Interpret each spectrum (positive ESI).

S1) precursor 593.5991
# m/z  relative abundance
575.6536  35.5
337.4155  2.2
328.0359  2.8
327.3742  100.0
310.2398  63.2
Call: Tentatively CCCCCCCCCCCCCCCCCC(=O)NCCNC(=O)CCCCCCCCCCCCCCCCC or a related isomer (C38H76N2O2, [M+H]+). A better scan would help confirm this. Eluted at 1435 s.
Ranked candidates for C38H76N2O2 [M+H]+: CCCCCCCCCCCCCCCCCC(=O)NCCNC(=O)CCCCCCCCCCCCCCCCC: 0.53; something else: 0.47
Assigned peaks: 327.3742: C21H47N2+

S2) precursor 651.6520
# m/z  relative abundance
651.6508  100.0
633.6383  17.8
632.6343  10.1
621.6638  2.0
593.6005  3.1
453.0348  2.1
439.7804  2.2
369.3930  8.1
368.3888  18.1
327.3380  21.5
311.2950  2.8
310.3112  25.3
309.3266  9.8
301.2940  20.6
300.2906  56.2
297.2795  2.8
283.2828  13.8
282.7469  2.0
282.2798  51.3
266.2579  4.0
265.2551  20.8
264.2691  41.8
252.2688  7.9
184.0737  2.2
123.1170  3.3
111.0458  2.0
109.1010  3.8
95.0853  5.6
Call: Reads as inorganic or metal-containing ion. A better scan would help confirm this. Eluted at 1436 s.

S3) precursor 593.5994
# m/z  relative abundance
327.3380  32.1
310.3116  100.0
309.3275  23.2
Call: Likely CCCCCCCCCCCCCCCCCC(=O)NCCNC(=O)CCCCCCCCCCCCCCCCC or a close isomer (C38H76N2O2, [M+H]+). Class: Fatty Acyls. Eluted at 1442 s.
Ranked candidates for C38H76N2O2 [M+H]+: CCCCCCCCCCCCCCCCCC(=O)NCCNC(=O)CCCCCCCCCCCCCCCCC: 0.75; something else: 0.25
Assigned peaks: 309.3275: C20H41N2+; 310.3116: C20H40NO+; 327.3380: C20H43N2O+

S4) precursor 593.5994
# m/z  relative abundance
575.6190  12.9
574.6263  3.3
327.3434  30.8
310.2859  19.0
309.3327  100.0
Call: Ion formula probably C38H77N2O2+. Much of the strong signal is not assigned to this ion. Eluted at 1442 s.

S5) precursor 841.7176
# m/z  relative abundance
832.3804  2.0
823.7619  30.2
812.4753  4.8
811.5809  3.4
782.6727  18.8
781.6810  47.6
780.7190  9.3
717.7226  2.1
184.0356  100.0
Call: Ion formula probably C49H98N2O6P+. A better scan would help confirm this. Eluted at 1449 s.

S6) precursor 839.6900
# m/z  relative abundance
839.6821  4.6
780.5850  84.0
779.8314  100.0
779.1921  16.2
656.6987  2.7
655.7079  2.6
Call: Composition C47H95N2NaO6P+; not identified further. What was isolated is the M+2 isotope of that ion. Eluted at 1458 s.

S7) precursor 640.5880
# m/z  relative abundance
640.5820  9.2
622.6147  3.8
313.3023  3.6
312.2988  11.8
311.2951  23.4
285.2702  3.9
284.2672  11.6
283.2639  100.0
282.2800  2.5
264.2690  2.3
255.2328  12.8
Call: Ion formula probably C39H78NO5+. Eluted at 1459 s.
Assigned peaks: 255.2328: C16H31O2+; 283.2639: C18H35O2+; 311.2951: C20H39O2+; 640.5820: C39H78NO5+ precursor

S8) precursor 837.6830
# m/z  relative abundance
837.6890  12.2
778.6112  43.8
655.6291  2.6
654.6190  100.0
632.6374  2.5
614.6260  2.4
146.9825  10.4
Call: Probably SM 42:1;O2, C47H95N2O6P, as [M+Na]+. Eluted at 1463 s.
Assigned peaks: 146.9825: C2H5NaO4P+; 778.6112: C44H86NNaO6P+ (loss of C3H9N); 837.6890: C47H95N2NaO6P+ precursor

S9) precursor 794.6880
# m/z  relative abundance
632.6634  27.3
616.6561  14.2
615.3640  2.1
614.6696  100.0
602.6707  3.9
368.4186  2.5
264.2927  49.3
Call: Composition C48H92NO7+; not identified further. A better scan would help confirm this. Eluted at 1466 s.

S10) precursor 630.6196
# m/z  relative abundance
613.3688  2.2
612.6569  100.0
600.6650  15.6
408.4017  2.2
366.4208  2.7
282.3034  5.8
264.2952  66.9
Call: Composition C42H80NO2+; not identified further. A better scan would help confirm this. Much of the strong signal is not assigned to this ion. Eluted at 1466 s.

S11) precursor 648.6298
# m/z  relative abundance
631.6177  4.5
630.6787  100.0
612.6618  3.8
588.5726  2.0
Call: Composition C42H82NO3+; not identified further. A better scan would help confirm this. Much of the strong signal is not assigned to this ion. Eluted at 1469 s.

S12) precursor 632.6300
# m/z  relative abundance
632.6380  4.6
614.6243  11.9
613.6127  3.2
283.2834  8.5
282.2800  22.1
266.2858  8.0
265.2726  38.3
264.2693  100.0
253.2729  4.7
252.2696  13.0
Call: Probably Cer 42:1;O2, C42H83NO3, as [M+H-H2O]+. Eluted at 1469 s.
Assigned peaks: 252.2696: C17H34N+; 264.2693: C18H34N+; 266.2858: C18H36N+; 282.2800: C18H36NO+; 614.6243: C42H80NO+ (loss of H2O); 632.6380: C42H82NO2+ precursor

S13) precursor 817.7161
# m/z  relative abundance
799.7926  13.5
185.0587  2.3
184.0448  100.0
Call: Probably SM 42:0;O2, C47H97N2O6P, as [M+H]+. A better scan would help confirm this. Eluted at 1474 s.

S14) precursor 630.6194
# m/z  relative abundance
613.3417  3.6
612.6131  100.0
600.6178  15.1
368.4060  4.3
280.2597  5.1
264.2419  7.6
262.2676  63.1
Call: Ion formula probably C42H80NO2+. A better scan would help confirm this. Eluted at 1478 s.

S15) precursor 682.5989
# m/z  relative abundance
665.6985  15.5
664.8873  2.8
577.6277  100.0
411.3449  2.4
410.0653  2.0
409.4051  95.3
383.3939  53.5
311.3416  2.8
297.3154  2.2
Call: Composition C41H80NO6+; not identified further. A better scan would help confirm this. Eluted at 1485 s.

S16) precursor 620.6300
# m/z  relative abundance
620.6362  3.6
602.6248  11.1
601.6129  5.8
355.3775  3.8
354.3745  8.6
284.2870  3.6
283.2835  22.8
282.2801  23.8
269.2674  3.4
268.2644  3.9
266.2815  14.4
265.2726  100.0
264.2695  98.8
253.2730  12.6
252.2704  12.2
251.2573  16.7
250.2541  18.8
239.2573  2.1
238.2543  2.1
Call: Reads as inorganic or metal-containing ion. A better scan would help confirm this. Eluted at 1496 s.

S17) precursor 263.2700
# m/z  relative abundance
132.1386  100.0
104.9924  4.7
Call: Ion formula probably C14H35N2O2+. Eluted at 1497 s.
Assigned peaks: 132.1386: C7H18NO+

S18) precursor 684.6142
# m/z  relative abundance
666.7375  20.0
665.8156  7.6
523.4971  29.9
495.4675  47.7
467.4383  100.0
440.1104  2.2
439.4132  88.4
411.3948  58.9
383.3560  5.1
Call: Composition C41H82NO6+; not identified further. A better scan would help confirm this. Eluted at 1516 s.

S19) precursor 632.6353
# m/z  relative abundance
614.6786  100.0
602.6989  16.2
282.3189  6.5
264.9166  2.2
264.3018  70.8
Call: Reads as inorganic or metal-containing ion. Eluted at 1520 s.

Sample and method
Mass spectrometer: LTQ Velos ETD
Method: LC-MS/MS lipidomics positive mode
Run type: pooled QC
Title: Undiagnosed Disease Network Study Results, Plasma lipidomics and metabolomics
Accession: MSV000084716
